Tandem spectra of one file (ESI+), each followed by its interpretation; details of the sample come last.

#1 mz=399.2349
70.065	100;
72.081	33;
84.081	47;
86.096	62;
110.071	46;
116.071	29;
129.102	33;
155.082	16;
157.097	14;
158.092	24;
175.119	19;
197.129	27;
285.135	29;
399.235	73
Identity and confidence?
Likely formula C17H30N6O5 ([M+H]+, ion C17H31N6O5+). Retention time: 0.8 min.
Fragment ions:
  399.235: precursor
  285.135: C15H17N4O2+
  197.129: C10H17N2O2+
  175.119: C6H15N4O2+
  158.092: C6H12N3O2+
  157.097: C7H13N2O2+
  155.082: C7H11N2O2+
  129.102: C6H13N2O+
  116.071: C5H10NO2+
  110.071: C5H8N3+
  86.096: C5H12N+
  84.081: C5H10N+
  72.081: C4H10N+
  70.065: C4H8N+

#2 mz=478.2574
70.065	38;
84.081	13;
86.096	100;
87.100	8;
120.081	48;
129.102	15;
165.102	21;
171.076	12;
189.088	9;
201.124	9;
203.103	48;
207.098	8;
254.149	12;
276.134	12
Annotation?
Fragments with one fitting formula: 171.076 C7H11N2O3+, 165.102 C9H13N2O+, 129.102 C6H13N2O+, 120.081 C8H10N+, 86.096 C5H12N+, 84.081 C5H10N+, 70.065 C4H8N+. Possible markers: 120.081 (phenylalanine immonium), 86.096 (leucine or isoleucine immonium), 70.065 (proline immonium). Retention time: 0.8 min.

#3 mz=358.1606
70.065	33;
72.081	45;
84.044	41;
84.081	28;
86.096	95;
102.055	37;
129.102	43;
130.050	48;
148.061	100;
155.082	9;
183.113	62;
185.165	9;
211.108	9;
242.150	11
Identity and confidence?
Likely formula C15H23N3O7 ([M+H]+, ion C15H24N3O7+). Retention time: 0.8 min.
Fragment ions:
  242.150: C11H20N3O3+
  211.108: C10H15N2O3+
  185.165: C10H21N2O+
  183.113: C9H15N2O2+
  155.082: C7H11N2O2+
  148.061: C5H10NO4+
  130.050: C5H8NO3+
  129.102: C6H13N2O+
  102.055: C4H8NO2+
  86.096: C5H12N+
  84.081: C5H10N+
  84.044: C4H6NO+
  72.081: C4H10N+
  70.065: C4H8N+

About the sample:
Sample origin: Prevotella buccae
Mass spectrometer: Q Exactive
Preparation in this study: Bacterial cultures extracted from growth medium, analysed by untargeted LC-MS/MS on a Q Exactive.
Time: 72 h
Treatment: no bile acids (control)
Strain: G000184945 | Segatella buccae A021
Material: bacterial culture
Study: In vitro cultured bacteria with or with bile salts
